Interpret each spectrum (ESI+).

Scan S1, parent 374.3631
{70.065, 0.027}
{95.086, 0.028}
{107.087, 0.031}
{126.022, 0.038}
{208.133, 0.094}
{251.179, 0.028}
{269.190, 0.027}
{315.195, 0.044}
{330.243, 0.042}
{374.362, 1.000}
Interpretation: Small ions: 95.086 C7H11+, 70.065 C4H8N+. Often a marker: 70.065 (proline immonium); isomers are possible. It comes off at 3.1 min.

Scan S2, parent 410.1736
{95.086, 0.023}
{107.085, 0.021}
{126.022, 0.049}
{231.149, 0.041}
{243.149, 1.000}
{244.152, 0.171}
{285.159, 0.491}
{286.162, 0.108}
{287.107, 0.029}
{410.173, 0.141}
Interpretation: Best ion formula, uncertain: C19H28N3O5S+. It comes off at 3.1 min.
Peaks: 410.173: C19H28N3O5S+ (precursor); 285.159: C17H21N2O2+ loss of C2H7NO3S; 243.149: C15H19N2O+ loss of C4H9NO4S; 231.149: C14H19N2O+ loss of C5H9NO4S; 126.022: C2H8NO3S+

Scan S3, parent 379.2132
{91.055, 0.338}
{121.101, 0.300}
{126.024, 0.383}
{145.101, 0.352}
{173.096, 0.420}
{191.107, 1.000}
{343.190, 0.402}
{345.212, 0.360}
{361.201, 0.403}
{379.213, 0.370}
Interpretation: Small ions: 145.101 C11H13+, 121.101 C9H13+, 91.055 C7H7+. Often a marker: 91.055 (benzyl or tropylium); isomers are possible. It comes off at 3.0 min.

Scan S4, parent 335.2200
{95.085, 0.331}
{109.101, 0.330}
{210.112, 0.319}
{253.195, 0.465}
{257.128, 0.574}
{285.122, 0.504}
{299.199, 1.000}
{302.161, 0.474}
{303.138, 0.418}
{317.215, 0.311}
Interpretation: Best ion formula, uncertain: C20H31O4+. It comes off at 3.2 min.
Peaks: 299.199: C20H27O2+ loss of 2 H2O; 253.195: C19H25+ loss of CH6O4; 109.101: C8H13+; 95.085: C7H11+

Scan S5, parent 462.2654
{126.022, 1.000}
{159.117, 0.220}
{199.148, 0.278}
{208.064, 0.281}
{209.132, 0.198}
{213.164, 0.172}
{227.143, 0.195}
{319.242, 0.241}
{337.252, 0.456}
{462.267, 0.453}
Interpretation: Best ion formula, uncertain: C26H40NO4S+. May be an in-source fragment. It comes off at 3.0 min.
Peaks: 462.267: C26H40NO4S+ (precursor); 337.252: C24H33O+ loss of C2H7NO3S; 319.242: C24H31+ loss of C2H9NO4S; 227.143: C16H19O+; 213.164: C16H21+; 209.132: C16H17+; 208.064: C7H14NO4S+; 199.148: C15H19+; 159.117: C12H15+; 126.022: C2H8NO3S+

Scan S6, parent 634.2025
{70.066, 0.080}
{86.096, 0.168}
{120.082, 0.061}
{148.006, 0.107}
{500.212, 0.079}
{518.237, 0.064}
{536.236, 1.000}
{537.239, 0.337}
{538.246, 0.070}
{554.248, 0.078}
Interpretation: Small ions: 86.096 C5H12N+, 70.066 C4H8N+. It comes off at 3.2 min.

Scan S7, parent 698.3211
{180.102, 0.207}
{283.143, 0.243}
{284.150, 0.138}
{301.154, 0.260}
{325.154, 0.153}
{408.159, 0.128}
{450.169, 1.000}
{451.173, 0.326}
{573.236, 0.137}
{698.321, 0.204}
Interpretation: Likely formula C35H47N5O8S ([M+H]+, ion C35H48N5O8S+). Class: Tetrapyrroles and derivatives. It comes off at 3.2 min.
Peaks: 698.321: C35H48N5O8S+ (precursor); 573.236: C28H37N4O7S+ loss of C7H11NO; 450.169: C21H28N3O6S+; 408.159: C19H26N3O5S+; 180.102: C10H14NO2+

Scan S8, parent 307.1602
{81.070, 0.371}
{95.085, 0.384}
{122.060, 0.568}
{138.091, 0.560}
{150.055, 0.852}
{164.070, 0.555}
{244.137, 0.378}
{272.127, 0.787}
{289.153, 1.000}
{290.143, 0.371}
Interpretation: Small ions: 95.085 C7H11+, 81.070 C6H9+. It comes off at 3.0 min.

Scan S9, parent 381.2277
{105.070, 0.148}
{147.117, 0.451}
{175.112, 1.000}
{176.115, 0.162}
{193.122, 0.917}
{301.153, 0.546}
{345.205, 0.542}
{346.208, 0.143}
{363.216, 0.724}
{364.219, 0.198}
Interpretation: Likely formula C21H32O6 ([M+H]+, ion C21H33O6+). It comes off at 3.2 min.
Peaks: 363.216: C21H31O5+ loss of H2O; 345.205: C21H29O4+ loss of 2 H2O; 193.122: C12H17O2+ loss of C9H16O4; 175.112: C12H15O+; 147.117: C11H15+; 105.070: C8H9+

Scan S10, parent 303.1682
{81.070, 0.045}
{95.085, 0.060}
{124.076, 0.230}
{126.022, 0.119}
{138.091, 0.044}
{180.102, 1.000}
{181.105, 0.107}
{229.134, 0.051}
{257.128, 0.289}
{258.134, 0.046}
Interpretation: Best ion formula, uncertain: C17H23N2O3+. A better scan would help confirm this. It comes off at 3.0 min.
Peaks: 257.128: C15H17N2O2+ loss of C2H6O; 229.134: C14H17N2O+ loss of C3H6O2; 180.102: C10H14NO2+ loss of C7H9NO; 138.091: C8H12NO+ loss of C9H11NO2; 124.076: C7H10NO+ loss of C10H13NO2; 95.085: C7H11+; 81.070: C6H9+

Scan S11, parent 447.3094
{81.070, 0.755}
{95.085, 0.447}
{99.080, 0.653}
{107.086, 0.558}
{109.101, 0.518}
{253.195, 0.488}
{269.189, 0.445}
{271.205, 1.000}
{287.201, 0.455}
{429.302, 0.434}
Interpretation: Small ions: 109.101 C8H13+, 107.086 C8H11+, 95.085 C7H11+, 81.070 C6H9+. It comes off at 3.2 min.

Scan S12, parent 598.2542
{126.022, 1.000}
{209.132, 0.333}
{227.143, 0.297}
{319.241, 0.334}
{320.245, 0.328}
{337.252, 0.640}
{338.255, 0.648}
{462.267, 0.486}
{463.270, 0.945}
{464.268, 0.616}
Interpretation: Best ion formula, uncertain: C26H46NO10S2+. What was isolated is the M+2 isotope of that ion. It comes off at 3.0 min.

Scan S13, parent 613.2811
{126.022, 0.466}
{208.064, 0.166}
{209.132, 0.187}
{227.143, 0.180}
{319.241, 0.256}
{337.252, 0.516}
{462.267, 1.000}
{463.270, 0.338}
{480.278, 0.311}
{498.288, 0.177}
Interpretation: [M+NH4]+ of C26H45NO10S2; a weak lead is 3-Sulfocholyltaurine, CC(CCC(=O)NCCS(=O)(=O)O)C1CCC2C3C(O)CC4CC(OS(=O)(=O)O)CCC4(C)C3CC(O)C12C or something close to it. Class: Steroids and steroid derivatives. It comes off at 3.1 min.
Ranked candidates for C26H45NO10S2 [M+NH4]+: 3-Sulfocholyltaurine, CC(CCC(=O)NCCS(=O)(=O)O)C1CCC2C3C(O)CC4CC(OS(=O)(=O)O)CCC4(C)C3CC(O)C12C: 28%; CC(CCC(=O)NCCS(=O)(=O)O)C1CCC2C3C(OS(=O)(=O)O)CC4CC(O)CCC4(C)C3CC(O)C12C: 14%; CC(CCC(=O)NCCS(=O)(=O)O)C1CCC2C3C(O)CC4CC(O)CCC4(C)C3CC(OS(=O)(=O)O)C12C (in silico): 3%; not listed: 55%
Peaks: 498.288: C23H48NO6S2+ loss of C3HNO4; 480.278: C22H42NO10+ loss of C4H7NS2; 462.267: C22H40NO9+ loss of C4H9NOS2; 227.143: C16H19O+; 208.064: C7H14NO4S+; 126.022: C2H8NO3S+

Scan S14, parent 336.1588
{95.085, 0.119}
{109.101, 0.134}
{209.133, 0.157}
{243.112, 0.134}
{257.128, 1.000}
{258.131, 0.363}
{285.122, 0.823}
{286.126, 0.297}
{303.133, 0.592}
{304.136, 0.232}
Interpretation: Reads as calcium adduct ion (CaC17H28O4+). It comes off at 3.1 min.

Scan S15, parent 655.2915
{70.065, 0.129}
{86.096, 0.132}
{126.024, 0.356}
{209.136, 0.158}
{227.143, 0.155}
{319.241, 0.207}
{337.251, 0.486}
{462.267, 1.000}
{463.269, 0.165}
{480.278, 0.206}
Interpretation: Likely formula C28H47NO11S2 ([M+NH4]+, ion C28H51N2O11S2+). It comes off at 3.2 min.
Peaks: 227.143: C16H19O+; 209.136: C13H21S+; 126.024: C5H6N2S+•; 86.096: C5H12N+; 70.065: C4H8N+

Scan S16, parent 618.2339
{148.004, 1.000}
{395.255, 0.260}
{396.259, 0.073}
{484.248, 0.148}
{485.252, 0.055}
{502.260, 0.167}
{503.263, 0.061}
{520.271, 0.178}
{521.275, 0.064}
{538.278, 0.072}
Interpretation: [M+Na]+ of C26H45NO10S2; a weak lead is 3-Sulfocholyltaurine, CC(CCC(=O)NCCS(=O)(=O)O)C1CCC2C3C(O)CC4CC(OS(=O)(=O)O)CCC4(C)C3CC(O)C12C or something close to it. Class: Steroids and steroid derivatives. It comes off at 3.0 min.
Ranked candidates for C26H45NO10S2 [M+Na]+: 3-Sulfocholyltaurine, CC(CCC(=O)NCCS(=O)(=O)O)C1CCC2C3C(O)CC4CC(OS(=O)(=O)O)CCC4(C)C3CC(O)C12C: 14%; CC(CCC(=O)NCCS(=O)(=O)O)C1CCC2C3C(OS(=O)(=O)O)CC4CC(O)CCC4(C)C3CC(O)C12C: 9%; CC(CCC(=O)NCCS(=O)(=O)O)C1CCC2C3C(OS(=O)(=O)O)C(O)C4CC(O)CCC4(C)C3CCC12C: 7%; not listed: 70%
Peaks: 538.278: C26H45NNaO7S+ loss of SO3; 520.271: C26H43NNaO6S+ loss of H2O4S

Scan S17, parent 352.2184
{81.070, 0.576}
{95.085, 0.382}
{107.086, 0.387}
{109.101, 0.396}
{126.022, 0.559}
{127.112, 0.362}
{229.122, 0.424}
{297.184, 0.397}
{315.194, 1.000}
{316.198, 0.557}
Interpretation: Reads as calcium adduct ion (CaC15H38NO3S+). It comes off at 3.2 min.

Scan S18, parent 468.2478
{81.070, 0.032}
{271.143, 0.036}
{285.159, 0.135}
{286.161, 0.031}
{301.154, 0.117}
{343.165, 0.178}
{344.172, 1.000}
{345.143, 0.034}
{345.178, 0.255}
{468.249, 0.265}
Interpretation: Best ion formula, uncertain: C26H34N3O5+. May be an in-source fragment. It comes off at 3.1 min.
Peaks: 468.249: C26H34N3O5+ (precursor); 344.172: C19H24N2O4+•; 343.165: C19H23N2O4+ loss of C7H11NO; 301.154: C17H21N2O3+ loss of C9H13NO2; 285.159: C17H21N2O2+ loss of C9H13NO3

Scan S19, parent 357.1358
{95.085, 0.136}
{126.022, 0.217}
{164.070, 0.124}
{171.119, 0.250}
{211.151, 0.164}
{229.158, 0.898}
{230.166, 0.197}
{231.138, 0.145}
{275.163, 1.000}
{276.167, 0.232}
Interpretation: Small ions: 95.085 C7H11+. It comes off at 3.1 min.

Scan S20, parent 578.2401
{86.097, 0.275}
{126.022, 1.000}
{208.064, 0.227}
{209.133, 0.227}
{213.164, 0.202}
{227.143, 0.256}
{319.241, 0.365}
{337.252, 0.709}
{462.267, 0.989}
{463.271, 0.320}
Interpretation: [M+H-H2O]+ of C26H45NO10S2; a weak lead is 3-Sulfocholyltaurine, CC(CCC(=O)NCCS(=O)(=O)O)C1CCC2C3C(O)CC4CC(OS(=O)(=O)O)CCC4(C)C3CC(O)C12C or something close to it. Class: Steroids and steroid derivatives. It comes off at 3.0 min.
Ranked candidates: 3-Sulfocholyltaurine, CC(CCC(=O)NCCS(=O)(=O)O)C1CCC2C3C(O)CC4CC(OS(=O)(=O)O)CCC4(C)C3CC(O)C12C as [M+H-H2O]+: 20%; CC(CCC(=O)NCCS(=O)(=O)O)C1CCC2C3C(OS(=O)(=O)O)CC4CC(O)CCC4(C)C3CC(O)C12C as [M+H-H2O]+: 7%; CC(CCC(=O)NCCS(=O)(=O)O)C1CCC2C3C(O)C=C4CC(OS(=O)(=O)O)CCC4(C)C3CCC12C as [M+H]+: 6%; not listed: 67%
Peaks: 462.267: C22H40NO9+ loss of C4H4S2; 337.252: C24H33O+; 319.241: C24H31+; 227.143: C16H19O+; 213.164: C16H21+; 209.133: C16H17+; 208.064: C7H14NO4S+; 126.022: C2H8NO3S+; 86.097: C5H12N+

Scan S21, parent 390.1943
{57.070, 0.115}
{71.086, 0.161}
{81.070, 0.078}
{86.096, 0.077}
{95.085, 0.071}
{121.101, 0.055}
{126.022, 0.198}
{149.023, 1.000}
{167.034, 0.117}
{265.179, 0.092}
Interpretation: Small ions: 121.101 C9H13+, 95.085 C7H11+, 86.096 C5H12N+, 81.070 C6H9+, 71.086 C5H11+, 57.070 C4H9+. Tentative formulas, best first: C18H32NO6S+, score 0.37. It comes off at 3.0 min.

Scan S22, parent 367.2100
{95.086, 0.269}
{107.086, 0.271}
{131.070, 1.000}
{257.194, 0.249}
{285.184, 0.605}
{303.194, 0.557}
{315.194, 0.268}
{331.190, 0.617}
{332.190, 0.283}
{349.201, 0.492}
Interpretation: Best ion formula, uncertain: C20H31O6+. It comes off at 3.1 min.
Peaks: 349.201: C20H29O5+ loss of H2O; 331.190: C20H27O4+ loss of 2 H2O; 303.194: C19H27O3+ loss of CH2O2 + H2O; 285.184: C19H25O2+ loss of CH6O4; 131.070: C6H11O3+; 107.086: C8H11+; 95.086: C7H11+

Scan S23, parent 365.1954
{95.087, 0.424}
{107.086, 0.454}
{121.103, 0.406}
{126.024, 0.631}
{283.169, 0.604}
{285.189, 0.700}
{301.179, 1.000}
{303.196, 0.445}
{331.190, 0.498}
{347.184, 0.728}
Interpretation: Likely formula C20H28O6 ([M+H]+, ion C20H29O6+). It comes off at 3.2 min.
Peaks: 347.184: C20H27O5+ loss of H2O; 303.196: C19H27O3+ loss of CH2O3; 301.179: C19H25O3+ loss of CH2O2 + H2O; 283.169: C19H23O2+ loss of CH6O4; 107.086: C8H11+; 95.087: C7H11+

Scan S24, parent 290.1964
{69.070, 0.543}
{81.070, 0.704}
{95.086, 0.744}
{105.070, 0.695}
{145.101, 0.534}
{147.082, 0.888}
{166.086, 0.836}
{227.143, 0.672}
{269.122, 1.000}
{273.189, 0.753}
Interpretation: Likely formula C14H24O5 ([M+NH4]+, ion C14H28NO5+). A better scan would help confirm this. It comes off at 3.1 min.
Peaks: 145.101: C11H13+ loss of C3H15NO5; 105.070: C8H9+ loss of C6H19NO5; 95.086: C7H11+ loss of C7H17NO5; 81.070: C6H9+; 69.070: C5H9+

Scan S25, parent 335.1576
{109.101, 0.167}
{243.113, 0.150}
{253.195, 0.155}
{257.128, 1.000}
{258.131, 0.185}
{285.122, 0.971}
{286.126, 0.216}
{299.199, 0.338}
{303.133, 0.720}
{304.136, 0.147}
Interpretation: Best ion formula, uncertain: C17H23N2O5+. It comes off at 3.1 min.
Peaks: 303.133: C16H19N2O4+ loss of CH4O; 285.122: C16H17N2O3+ loss of CH6O2; 257.128: C15H17N2O2+ loss of C2H6O3; 243.113: C14H15N2O2+ loss of C3H8O3; 109.101: C8H13+

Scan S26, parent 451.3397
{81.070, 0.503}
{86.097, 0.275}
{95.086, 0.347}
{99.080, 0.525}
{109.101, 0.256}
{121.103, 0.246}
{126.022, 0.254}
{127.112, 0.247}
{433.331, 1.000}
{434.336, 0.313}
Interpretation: Mass differences fit H2O to 433.331. Small ions: 109.101 C8H13+, 95.086 C7H11+, 86.097 C5H12N+, 81.070 C6H9+. Often a marker: 86.097 (leucine or isoleucine immonium); isomers are possible. It comes off at 3.0 min.

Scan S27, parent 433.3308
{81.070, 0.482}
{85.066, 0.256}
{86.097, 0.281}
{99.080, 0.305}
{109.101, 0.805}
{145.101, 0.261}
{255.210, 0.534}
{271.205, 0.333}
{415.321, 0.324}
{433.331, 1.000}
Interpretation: Mass differences fit H2O to 415.321. Small ions: 145.101 C11H13+, 109.101 C8H13+, 86.097 C5H12N+, 85.066 C5H9O+, 81.070 C6H9+. Often a marker: 86.097 (leucine or isoleucine immonium); isomers are possible. It comes off at 3.2 min.

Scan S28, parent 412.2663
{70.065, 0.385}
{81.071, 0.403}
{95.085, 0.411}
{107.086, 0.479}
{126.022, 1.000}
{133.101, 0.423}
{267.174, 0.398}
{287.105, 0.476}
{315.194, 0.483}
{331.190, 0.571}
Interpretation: Small ions: 133.101 C10H13+, 107.086 C8H11+, 95.085 C7H11+, 81.071 C6H9+, 70.065 C4H8N+. Often a marker: 70.065 (proline immonium); isomers are possible. It comes off at 3.0 min.

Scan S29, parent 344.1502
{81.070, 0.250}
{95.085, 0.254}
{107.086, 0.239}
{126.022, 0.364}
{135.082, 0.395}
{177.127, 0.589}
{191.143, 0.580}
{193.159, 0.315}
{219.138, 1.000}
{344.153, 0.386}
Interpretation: Likely formula C16H25NO5S ([M+H]+, ion C16H26NO5S+). It comes off at 3.0 min.
Peaks: 344.153: C16H26NO5S+ (precursor); 219.138: C14H19O2+ loss of C2H7NO3S; 193.159: C13H21O+ loss of C3H5NO4S; 191.143: C13H19O+ loss of C3H7NO4S; 177.127: C12H17O+ loss of C4H9NO4S; 126.022: C2H8NO3S+; 107.086: C8H11+; 95.085: C7H11+; 81.070: C6H9+

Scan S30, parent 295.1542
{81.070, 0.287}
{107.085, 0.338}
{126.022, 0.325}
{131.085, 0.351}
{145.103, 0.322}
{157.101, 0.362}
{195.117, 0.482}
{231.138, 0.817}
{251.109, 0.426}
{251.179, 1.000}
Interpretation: Best ion formula, uncertain: C16H23O5+. It comes off at 3.1 min.

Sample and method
Source: Mus musculus
Instrument: Q-Exactive
Study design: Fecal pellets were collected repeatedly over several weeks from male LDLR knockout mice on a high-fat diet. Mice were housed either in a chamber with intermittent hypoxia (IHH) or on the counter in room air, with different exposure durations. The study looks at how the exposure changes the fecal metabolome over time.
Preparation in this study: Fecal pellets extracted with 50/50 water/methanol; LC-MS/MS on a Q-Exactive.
Time: collection 6
Dose: 6 weeks
Treatment: room air control
Extract: 50/50 water/methanol
Material: feces
Genotype: LDLR knockout
Medium: high-fat diet
Setting: On counter
Latitude and longitude as deposited: 32.84 N, 117.26 W
Cage: 7
Study: Mouse Fecal Metabolites
Keywords: Mouse, Fecal, Feces
